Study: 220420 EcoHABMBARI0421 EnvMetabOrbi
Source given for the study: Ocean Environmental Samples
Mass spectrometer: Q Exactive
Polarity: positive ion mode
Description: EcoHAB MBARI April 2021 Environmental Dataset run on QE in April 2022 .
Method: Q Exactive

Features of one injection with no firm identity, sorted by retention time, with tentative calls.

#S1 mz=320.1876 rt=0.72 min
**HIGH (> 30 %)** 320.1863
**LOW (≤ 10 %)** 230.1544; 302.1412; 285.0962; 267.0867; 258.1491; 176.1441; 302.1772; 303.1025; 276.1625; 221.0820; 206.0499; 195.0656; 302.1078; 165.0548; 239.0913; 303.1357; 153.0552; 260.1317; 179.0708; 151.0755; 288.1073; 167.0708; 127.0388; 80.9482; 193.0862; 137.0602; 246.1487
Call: Precursor loses H2O to 302.1772. Small ions: 167.0708 C9H11O3+, 153.0552 C8H9O3+, 151.0755 C9H11O2+, 137.0602 C8H9O2+. No formula scored well. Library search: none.

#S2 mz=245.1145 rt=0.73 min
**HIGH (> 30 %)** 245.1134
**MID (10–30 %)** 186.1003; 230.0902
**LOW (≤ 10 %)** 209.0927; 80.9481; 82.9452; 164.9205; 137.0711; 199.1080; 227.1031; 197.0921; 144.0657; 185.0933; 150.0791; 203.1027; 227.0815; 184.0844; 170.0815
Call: Likely Palythine, COC1=C(NCC(=O)O)CC(O)(CO)CC1=N (C10H16N2O5, [M+H]+). Likely class: Carboxylic acids and derivatives.
Ranked candidates for C10H16N2O5 [M+H]+: Palythine, COC1=C(NCC(=O)O)CC(O)(CO)CC1=N: 0.77; none of these: 0.23
Peak assignments: 245.1134: C10H17N2O5+ (precursor); 230.0902: C9H14N2O5+•; 227.1031: C10H15N2O4+ loss of H2O; 209.0927: C10H13N2O3+ loss of 2 H2O; 203.1027: C8H15N2O4+ loss of C2H2O; 199.1080: C9H15N2O3+ loss of CH2O2; 197.0921: C9H13N2O3+ loss of CH4O2; 185.0933: C8H13N2O3+ from *NC1=C(OC)C(=N)CC(O)(CO)C1; 170.0815: C8H12NO3+ from *C1=C(OC)C(=N)CC(O)(CO)C1; 144.0657: C6H10NO3+; 137.0711: C7H9N2O+

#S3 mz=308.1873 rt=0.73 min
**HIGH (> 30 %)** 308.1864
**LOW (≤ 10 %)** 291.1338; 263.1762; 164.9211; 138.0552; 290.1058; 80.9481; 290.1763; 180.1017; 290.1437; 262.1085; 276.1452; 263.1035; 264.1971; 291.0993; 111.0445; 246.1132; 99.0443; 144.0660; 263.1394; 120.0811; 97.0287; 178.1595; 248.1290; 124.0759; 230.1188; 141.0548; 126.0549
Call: Precursor loses H2O to 290.1763, CO2 to 264.1971. Small ions: 144.0660 C6H10NO3+, 141.0548 C7H9O3+, 138.0552 C7H8NO2+, 126.0549 C6H8NO2+, 124.0759 C7H10NO+, 120.0811 C8H10N+, 111.0445 C6H7O2+, 99.0443 C5H7O2+, 97.0287 C5H5O2+. No formula scored well. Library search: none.

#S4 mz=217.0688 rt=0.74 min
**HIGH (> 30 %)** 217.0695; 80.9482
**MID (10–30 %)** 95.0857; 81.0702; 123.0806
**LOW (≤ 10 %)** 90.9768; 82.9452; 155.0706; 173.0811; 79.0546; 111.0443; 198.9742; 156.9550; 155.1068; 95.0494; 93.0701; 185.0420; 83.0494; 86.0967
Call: Ion formula probably C7H14NaO6+.

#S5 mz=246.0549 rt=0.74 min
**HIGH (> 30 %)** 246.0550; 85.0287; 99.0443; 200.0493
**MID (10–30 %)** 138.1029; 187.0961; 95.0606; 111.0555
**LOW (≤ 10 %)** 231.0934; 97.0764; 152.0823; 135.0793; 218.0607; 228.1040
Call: Ion formula probably C8H12N3O4S+.
Peak assignments: 246.0550: C8H12N3O4S+ (precursor); 218.0607: C7H12N3O3S+ loss of CO; 200.0493: C7H10N3O2S+ loss of CH2O2; 152.0823: C7H10N3O+ loss of CH2O3S; 138.1029: C7H12N3+; 111.0555: C5H7N2O+; 99.0443: C5H7O2+; 97.0764: C5H9N2+; 95.0606: C5H7N2+; 85.0287: C4H5O2+

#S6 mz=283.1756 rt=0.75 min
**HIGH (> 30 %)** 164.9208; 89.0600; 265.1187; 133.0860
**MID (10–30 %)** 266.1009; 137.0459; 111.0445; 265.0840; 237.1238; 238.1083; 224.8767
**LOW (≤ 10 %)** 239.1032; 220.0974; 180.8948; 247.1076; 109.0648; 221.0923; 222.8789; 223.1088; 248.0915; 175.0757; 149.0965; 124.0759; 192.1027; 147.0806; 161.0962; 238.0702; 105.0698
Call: Small ions: 137.0459 C5H5N4O+, 133.0860 C6H13O3+, 124.0759 C7H10NO+, 89.0600 C4H9O2+. No formula scored well. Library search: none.

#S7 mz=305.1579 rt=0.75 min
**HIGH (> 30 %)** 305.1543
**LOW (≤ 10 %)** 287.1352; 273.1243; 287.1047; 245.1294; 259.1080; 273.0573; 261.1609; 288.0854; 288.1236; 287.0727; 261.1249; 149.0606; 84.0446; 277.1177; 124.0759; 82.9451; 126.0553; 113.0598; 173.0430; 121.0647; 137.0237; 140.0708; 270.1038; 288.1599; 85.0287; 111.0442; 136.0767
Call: Small ions: 140.0708 C7H10NO2+, 126.0553 C6H8NO2+, 124.0759 C7H10NO+, 121.0647 C8H9O+, 113.0598 C6H9O2+, 111.0442 C6H7O2+, 85.0287 C4H5O2+, 84.0446 C4H6NO+. No formula scored well. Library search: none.

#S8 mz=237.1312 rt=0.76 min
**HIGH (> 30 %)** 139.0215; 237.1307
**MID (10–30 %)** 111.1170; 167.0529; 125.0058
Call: Ion formula probably C14H21OS+.
Peak assignments: 237.1307: C14H21OS+ (precursor); 167.0529: C9H11OS+ loss of C5H10; 139.0215: C7H7OS+ loss of C7H14; 125.0058: C6H5OS+; 111.1170: C8H15+

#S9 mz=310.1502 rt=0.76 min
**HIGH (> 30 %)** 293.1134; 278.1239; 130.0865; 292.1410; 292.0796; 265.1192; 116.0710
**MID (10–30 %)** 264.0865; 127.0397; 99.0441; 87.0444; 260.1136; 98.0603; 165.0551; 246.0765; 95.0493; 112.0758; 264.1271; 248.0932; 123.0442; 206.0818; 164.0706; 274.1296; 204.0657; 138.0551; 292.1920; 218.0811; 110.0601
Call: Ion C12H24NO8+, likely [M+H]+ of C12H23NO8; structure open.
Peak assignments: 278.1239: C11H20NO7+ loss of CH4O; 274.1296: C12H20NO6+ loss of 2 H2O; 260.1136: C11H18NO6+ loss of CH6O2; 206.0818: C11H12NO3+; 165.0551: C9H9O3+; 164.0706: C9H10NO2+; 138.0551: C7H8NO2+; 130.0865: C6H12NO2+; 127.0397: C6H7O3+; 123.0442: C7H7O2+; 116.0710: C5H10NO2+; 112.0758: C6H10NO+; 110.0601: C6H8NO+; 99.0441: C5H7O2+; 98.0603: C5H8NO+; 95.0493: C6H7O+; 87.0444: C4H7O2+

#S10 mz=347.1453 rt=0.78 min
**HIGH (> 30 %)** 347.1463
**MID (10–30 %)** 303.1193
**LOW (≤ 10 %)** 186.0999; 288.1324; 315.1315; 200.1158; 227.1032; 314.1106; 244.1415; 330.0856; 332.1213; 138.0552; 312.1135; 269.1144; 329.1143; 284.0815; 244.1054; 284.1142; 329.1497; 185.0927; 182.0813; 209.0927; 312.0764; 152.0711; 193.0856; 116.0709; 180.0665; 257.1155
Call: [M+H]+ of C14H22N2O8; a weak lead is Porphyra-334, COC1=C(NC(C(=O)O)C(C)O)CC(O)(CO)CC1=NCC(=O)O or something close to it. Likely class: Carboxylic acids and derivatives.
Ranked candidates for C14H22N2O8 [M+H]+: Porphyra-334, COC1=C(NC(C(=O)O)C(C)O)CC(O)(CO)CC1=NCC(=O)O: 0.31; none of these: 0.69
Peak assignments: 347.1463: C14H23N2O8+ (precursor); 332.1213: C13H20N2O8+•; 314.1106: C13H18N2O7+•; 303.1193: C12H19N2O7+ loss of C2H4O; 288.1324: C12H20N2O6+•; 284.1142: C13H18NO6+ loss of CH5NO2; 269.1144: C12H17N2O5+ loss of C2H6O3; 244.1054: C10H16N2O5+•; 227.1032: C10H15N2O4+; 209.0927: C10H13N2O3+; 193.0856: C11H13O3+; 185.0927: C8H13N2O3+; 182.0813: C9H12NO3+; 180.0665: C9H10NO3+; 152.0711: C8H10NO2+; 138.0552: C7H8NO2+; 116.0709: C5H10NO2+

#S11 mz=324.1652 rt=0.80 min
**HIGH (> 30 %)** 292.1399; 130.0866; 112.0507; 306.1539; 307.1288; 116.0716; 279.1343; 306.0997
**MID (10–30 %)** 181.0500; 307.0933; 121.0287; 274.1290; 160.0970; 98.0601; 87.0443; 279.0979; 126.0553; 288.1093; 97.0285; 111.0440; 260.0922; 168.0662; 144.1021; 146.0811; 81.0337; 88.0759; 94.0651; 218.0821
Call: Ion C13H26NO8+, likely [M+H]+ of C13H25NO8; structure open. A better scan would help confirm this.
Peak assignments: 292.1399: C12H22NO7+ loss of CH4O; 274.1290: C12H20NO6+ loss of CH6O2; 168.0662: C8H10NO3+; 160.0970: C7H14NO3+; 146.0811: C6H12NO3+; 144.1021: C7H14NO2+; 130.0866: C6H12NO2+; 126.0553: C6H8NO2+; 121.0287: C7H5O2+; 116.0716: C5H10NO2+; 111.0440: C6H7O2+; 98.0601: C5H8NO+; 97.0285: C5H5O2+; 94.0651: C6H8N+; 88.0759: C4H10NO+; 87.0443: C4H7O2+; 81.0337: C5H5O+

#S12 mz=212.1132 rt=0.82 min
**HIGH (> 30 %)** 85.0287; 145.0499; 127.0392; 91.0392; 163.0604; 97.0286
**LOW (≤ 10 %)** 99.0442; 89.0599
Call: [M+NH4]+ of C7H14O6; a weak lead is Methyl beta-galactoside, COC1OC(CO)C(O)C(O)C1O or something close to it. Likely class: Organooxygen compounds.
Ranked candidates for C7H14O6 [M+NH4]+: Methyl beta-galactoside, COC1OC(CO)C(O)C(O)C1O: 0.51; 1-(5-hydroxy-4-methoxy-1,3-dioxan-2-yl)ethane-1,2-diol, COC1OC(C(O)CO)OCC1O: 0.11; none of these: 0.38
Peak assignments: 163.0604: C6H11O5+ loss of CH7NO; 145.0499: C6H9O4+ loss of CH9NO2; 127.0392: C6H7O3+ loss of CH11NO3; 99.0442: C5H7O2+; 97.0286: C5H5O2+; 91.0392: C3H7O3+; 89.0599: C4H9O2+; 85.0287: C4H5O2+

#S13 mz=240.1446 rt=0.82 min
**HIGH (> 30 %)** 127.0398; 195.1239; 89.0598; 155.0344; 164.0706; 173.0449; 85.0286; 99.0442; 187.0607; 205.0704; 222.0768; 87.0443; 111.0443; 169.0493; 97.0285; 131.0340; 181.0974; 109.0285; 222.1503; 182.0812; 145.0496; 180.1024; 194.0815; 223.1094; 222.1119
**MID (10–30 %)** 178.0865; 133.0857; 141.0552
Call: Ion formula probably C9H22NO6+. The call may need more than this one scan.
Peak assignments: 195.1239: C8H19O5+ loss of CH3NO; 145.0496: C6H9O4+ loss of C3H13NO2; 141.0552: C7H9O3+ loss of C2H13NO3; 133.0857: C6H13O3+; 131.0340: C5H7O4+; 127.0398: C6H7O3+; 111.0443: C6H7O2+; 109.0285: C6H5O2+; 99.0442: C5H7O2+; 97.0285: C5H5O2+; 89.0598: C4H9O2+; 87.0443: C4H7O2+; 85.0286: C4H5O2+

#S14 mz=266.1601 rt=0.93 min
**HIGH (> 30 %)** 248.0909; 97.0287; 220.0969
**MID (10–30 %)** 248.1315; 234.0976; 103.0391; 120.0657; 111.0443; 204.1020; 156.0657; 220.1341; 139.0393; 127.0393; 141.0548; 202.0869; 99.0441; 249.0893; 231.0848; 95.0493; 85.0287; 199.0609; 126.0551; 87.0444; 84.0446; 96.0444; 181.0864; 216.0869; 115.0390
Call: Ion formula probably C11H24NO6+. A better scan would help confirm this.

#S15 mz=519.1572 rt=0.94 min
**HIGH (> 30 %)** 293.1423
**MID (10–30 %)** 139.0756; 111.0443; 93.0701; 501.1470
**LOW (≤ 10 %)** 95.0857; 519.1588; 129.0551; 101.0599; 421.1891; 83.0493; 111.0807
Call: Precursor loses H2O to 501.1470. Small ions: 139.0756 C8H11O2+, 129.0551 C6H9O3+, 111.0443 C6H7O2+, 101.0599 C5H9O2+, 95.0857 C7H11+, 93.0701 C7H9+. Formula candidates: C26H28N2NaO6S+ 0.22. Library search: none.

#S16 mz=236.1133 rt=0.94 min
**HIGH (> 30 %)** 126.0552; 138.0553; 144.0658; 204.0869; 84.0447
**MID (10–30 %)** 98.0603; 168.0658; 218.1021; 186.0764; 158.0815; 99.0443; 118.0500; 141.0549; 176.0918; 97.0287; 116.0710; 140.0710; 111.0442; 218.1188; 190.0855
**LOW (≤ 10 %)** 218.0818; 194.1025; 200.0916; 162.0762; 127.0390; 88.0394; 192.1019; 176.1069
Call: Likely Methyl 2-acetamido-2-deoxy-glucopyranoside, COC1OC(CO)C(O)C(O)C1NC(C)=O or a close isomer (C9H17NO6, [M+H]+). Likely class: Organooxygen compounds.
Peak assignments: 218.1021: C9H16NO5+ loss of H2O; 204.0869: C8H14NO5+ loss of CH4O; 200.0916: C9H14NO4+ loss of 2 H2O; 194.1025: C7H16NO5+ loss of C2H2O; 186.0764: C8H12NO4+ loss of CH6O2; 176.0918: C7H14NO4+ loss of C2H4O2; 168.0658: C8H10NO3+ loss of CH8O3; 162.0762: C6H12NO4+ loss of C3H6O2; 158.0815: C7H12NO3+ loss of C2H6O3; 144.0658: C6H10NO3+ loss of C3H8O3; 141.0549: C7H9O3+ loss of C2H9NO3; 140.0710: C7H10NO2+ loss of C2H8O4; 138.0553: C7H8NO2+ loss of C2H10O4; 127.0390: C6H7O3+; 126.0552: C6H8NO2+; 118.0500: C4H8NO3+; 116.0710: C5H10NO2+; 111.0442: C6H7O2+; 99.0443: C5H7O2+; 98.0603: C5H8NO+; 97.0287: C5H5O2+; 88.0394: C3H6NO2+; 84.0447: C4H6NO+

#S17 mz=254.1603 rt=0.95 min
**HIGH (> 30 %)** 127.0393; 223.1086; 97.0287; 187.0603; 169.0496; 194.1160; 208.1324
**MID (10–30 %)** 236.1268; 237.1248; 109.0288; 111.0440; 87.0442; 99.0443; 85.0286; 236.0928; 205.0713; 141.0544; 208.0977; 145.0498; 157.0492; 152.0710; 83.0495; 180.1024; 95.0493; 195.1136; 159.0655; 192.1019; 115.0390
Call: Ion formula probably C10H24NO6+. The call may need more than this one scan.
Ranked candidates for C10H20O6 [M+NH4]+: 2-[2-(2-methoxyethoxy)ethoxy]ethyl 2-methoxyacetate, COCCOCCOCCOC(=O)COC: 0.08; methyl 2-[2-[2-(2-methoxyethoxy)ethoxy]ethoxy]acetate, COCCOCCOCCOCC(=O)OC: 0.07; COCCOCCOCCOC(=O)C(C)O (in silico): 0.07; none of these: 0.78
Peak assignments: 159.0655: C7H11O4+ loss of C3H13NO2; 152.0710: C8H10NO2+; 141.0544: C7H9O3+; 127.0393: C6H7O3+; 115.0390: C5H7O3+; 111.0440: C6H7O2+; 109.0288: C6H5O2+; 99.0443: C5H7O2+; 97.0287: C5H5O2+; 95.0493: C6H7O+; 87.0442: C4H7O2+; 85.0286: C4H5O2+; 83.0495: C5H7O+

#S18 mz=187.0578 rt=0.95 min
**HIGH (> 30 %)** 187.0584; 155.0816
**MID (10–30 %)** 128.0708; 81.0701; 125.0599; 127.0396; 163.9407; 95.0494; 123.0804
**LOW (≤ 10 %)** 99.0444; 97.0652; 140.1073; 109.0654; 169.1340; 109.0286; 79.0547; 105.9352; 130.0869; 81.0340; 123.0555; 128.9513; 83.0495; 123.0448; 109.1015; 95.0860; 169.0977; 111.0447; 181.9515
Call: Ion formula probably C6H12NaO5+. A better scan would help confirm this.

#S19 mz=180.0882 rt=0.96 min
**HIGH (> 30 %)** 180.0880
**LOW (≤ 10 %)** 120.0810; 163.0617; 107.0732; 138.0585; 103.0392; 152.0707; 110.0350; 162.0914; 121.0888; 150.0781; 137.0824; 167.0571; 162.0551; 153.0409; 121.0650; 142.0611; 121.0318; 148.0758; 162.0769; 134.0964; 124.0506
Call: Ion C7H10N5O+, likely [M+H]+ of C7H9N5O; structure open.
